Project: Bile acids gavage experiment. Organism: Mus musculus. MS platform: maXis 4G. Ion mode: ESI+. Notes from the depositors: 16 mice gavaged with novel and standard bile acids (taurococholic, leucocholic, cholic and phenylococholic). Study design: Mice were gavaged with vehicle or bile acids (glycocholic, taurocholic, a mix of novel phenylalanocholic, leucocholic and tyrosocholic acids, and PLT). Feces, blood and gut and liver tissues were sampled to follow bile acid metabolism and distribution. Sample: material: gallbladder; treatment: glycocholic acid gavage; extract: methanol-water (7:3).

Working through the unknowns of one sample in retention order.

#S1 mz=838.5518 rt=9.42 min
86.099 (105), 101.062 (160), 103.079 (100), 131.088 (110), 131.107 (110, C7H15O2+), 146.982 (134), 147.102 (183, C7H15O3+), 148.109 (77), 184.074 (999), 185.077 (216), 191.122 (108), 205.145 (162, C13H19NO+•), 217.182 (82), 329.247 (86, C22H33O2+), 368.265 (77, C17H38NO7+), 653.478 (123), 654.481 (80), 655.469 (90, C37H68O7P+), 777.466 (214), 779.473 (134), 780.459 (103), 838.549 (201)
Assignment: A weak lead: PC 38:6;O2, C46H80NO10P, [M+H]+. (p = 0.59)

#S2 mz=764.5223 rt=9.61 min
89.063 (64), 101.059 (73), 133.098 (110), 135.004 (70), 143.106 (64, C8H15O2+), 147.102 (71, C7H15O3+), 161.128 (60), 184.073 (999), 191.126 (77), 192.134 (58), 199.095 (83), 205.143 (71, C10H21O4+), 239.230 (67), 249.166 (132), 313.270 (85), 393.296 (271), 394.296 (70), 473.307 (59), 621.507 (65), 623.503 (333), 624.504 (134), 625.498 (115, C37H70O5P+)
Assignment: The ion is C43H75NO8P+. Likely class: Glycerophospholipids. This scan alone may not settle the call. (p = 0.92)

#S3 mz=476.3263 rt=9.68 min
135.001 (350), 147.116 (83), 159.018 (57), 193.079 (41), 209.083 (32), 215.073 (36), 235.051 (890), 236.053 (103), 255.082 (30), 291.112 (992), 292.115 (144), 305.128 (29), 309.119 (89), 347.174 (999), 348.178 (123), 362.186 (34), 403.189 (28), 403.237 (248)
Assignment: The ion is C28H47NO3P+. This scan alone may not settle the call.

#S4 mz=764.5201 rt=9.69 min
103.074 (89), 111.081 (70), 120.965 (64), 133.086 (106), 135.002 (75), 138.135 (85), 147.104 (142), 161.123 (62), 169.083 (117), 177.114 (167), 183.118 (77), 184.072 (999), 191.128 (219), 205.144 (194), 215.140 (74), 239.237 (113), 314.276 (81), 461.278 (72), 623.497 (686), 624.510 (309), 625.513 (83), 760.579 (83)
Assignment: The ion is C43H75NO8P+.

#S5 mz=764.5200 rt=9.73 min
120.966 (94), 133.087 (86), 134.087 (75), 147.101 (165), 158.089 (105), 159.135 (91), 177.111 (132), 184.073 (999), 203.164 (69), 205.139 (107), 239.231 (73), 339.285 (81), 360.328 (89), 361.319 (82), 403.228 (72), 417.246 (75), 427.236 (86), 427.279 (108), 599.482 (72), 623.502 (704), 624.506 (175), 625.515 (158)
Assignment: The ion is C43H75NO8P+.

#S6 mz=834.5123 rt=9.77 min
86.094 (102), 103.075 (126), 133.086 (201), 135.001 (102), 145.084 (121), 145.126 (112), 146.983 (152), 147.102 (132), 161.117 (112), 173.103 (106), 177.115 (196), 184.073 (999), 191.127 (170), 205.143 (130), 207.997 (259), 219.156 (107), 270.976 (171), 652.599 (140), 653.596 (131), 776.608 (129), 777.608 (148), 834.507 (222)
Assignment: Small ions: 173.103 C6H13N4O2+, 147.102 C7H15O3+.

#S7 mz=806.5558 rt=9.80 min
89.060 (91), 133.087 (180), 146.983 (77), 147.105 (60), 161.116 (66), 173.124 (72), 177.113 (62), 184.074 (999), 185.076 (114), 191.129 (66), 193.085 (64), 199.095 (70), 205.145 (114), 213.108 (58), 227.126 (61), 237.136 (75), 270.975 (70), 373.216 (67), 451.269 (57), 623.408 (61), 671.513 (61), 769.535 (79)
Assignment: A weak lead: PC 38:7, C46H78NO8P, [M+H]+. The selected precursor is its M+2 isotope peak. (p = 0.61)

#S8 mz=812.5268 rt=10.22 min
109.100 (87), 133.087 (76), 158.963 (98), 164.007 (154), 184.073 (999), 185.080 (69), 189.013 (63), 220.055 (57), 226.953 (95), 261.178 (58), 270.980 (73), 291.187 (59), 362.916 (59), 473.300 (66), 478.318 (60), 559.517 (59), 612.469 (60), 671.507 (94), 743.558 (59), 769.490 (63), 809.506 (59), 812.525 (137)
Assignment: Small ions: 133.087 C6H13O3+.

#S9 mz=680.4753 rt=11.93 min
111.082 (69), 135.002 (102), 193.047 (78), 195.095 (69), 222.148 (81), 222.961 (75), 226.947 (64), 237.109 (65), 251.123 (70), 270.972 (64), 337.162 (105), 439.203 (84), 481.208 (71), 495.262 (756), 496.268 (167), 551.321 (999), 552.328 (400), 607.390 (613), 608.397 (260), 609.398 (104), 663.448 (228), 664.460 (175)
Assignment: Best ion formula, uncertain: C42H67NO4P+.

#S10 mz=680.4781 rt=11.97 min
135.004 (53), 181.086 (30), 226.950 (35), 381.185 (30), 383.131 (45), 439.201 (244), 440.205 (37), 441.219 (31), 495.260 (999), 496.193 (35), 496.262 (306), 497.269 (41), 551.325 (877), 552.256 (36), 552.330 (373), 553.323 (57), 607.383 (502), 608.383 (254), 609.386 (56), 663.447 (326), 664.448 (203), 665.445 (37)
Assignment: Best ion formula, uncertain: C42H67NO4P+. This scan alone may not settle the call.

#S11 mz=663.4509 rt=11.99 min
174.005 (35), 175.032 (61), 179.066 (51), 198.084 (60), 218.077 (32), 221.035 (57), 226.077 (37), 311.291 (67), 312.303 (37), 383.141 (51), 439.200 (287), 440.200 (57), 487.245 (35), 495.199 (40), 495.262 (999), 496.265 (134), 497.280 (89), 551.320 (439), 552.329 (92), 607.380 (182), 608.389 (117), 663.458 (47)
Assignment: The ion is C42H64O4P+. This scan alone may not settle the call.

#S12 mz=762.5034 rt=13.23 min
109.105 (39), 120.966 (47), 145.999 (41), 164.008 (151, C2H8NNaO4P+), 184.073 (999), 185.075 (49), 216.925 (62), 226.952 (51), 313.272 (56, C19H37O3+), 339.287 (66, C19H40NaO3+), 354.028 (28), 420.903 (57), 457.233 (54, C21H39NaO7P+), 599.485 (54), 621.488 (200), 622.491 (89), 623.510 (127), 624.499 (91), 625.518 (118, C39H70NaO4+), 719.458 (89), 720.449 (62), 762.506 (116, precursor)
Assignment: The ion is C41H74NNaO8P+. Another ion of the same compound would help confirm this. (p = 0.93)

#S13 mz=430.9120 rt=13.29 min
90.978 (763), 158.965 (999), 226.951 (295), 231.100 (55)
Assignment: Likely salt cluster ion: C6H6O12Na7+. (p = 0.84)

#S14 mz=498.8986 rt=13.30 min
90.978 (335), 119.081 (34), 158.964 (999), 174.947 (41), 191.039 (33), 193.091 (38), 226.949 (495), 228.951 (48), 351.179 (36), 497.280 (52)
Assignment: Likely inorganic or metal-containing ion. (p = 0.80)

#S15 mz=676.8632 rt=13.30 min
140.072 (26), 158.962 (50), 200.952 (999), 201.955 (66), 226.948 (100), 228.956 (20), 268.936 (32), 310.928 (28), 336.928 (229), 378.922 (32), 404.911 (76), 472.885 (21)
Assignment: Likely inorganic or metal-containing ion. (p = 0.80)

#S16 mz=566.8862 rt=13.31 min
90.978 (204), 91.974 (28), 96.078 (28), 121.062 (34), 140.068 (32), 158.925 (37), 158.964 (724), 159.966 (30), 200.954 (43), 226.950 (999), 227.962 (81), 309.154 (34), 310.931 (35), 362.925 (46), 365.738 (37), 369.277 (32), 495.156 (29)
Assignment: Likely inorganic or metal-containing ion. (p = 0.80)

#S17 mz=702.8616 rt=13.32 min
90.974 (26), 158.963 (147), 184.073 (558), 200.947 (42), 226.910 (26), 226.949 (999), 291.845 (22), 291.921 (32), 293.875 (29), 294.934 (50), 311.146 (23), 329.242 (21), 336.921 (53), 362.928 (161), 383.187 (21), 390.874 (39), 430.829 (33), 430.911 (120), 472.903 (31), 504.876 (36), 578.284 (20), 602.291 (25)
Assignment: Likely salt cluster ion: C10H6O16F6Na9+. This scan alone may not settle the call. (p = 0.89)

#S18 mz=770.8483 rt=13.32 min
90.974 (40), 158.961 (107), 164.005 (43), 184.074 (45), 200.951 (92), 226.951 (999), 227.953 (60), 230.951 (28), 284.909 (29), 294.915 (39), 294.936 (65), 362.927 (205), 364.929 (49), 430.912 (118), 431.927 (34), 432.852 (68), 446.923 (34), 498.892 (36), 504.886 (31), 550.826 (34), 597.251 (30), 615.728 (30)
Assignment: Likely salt cluster ion: C11H7O18F6Na10+. This scan alone may not settle the call. (p = 0.88)
